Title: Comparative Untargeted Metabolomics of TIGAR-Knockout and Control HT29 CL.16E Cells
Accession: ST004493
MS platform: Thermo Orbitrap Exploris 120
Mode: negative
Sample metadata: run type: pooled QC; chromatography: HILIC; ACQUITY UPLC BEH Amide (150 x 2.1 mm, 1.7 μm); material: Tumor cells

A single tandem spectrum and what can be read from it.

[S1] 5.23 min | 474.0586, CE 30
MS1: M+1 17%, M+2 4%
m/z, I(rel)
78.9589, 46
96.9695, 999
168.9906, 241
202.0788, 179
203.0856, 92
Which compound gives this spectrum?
Ranked ion formulas (unconfirmed): C13H21N3O12PS- 0.11.
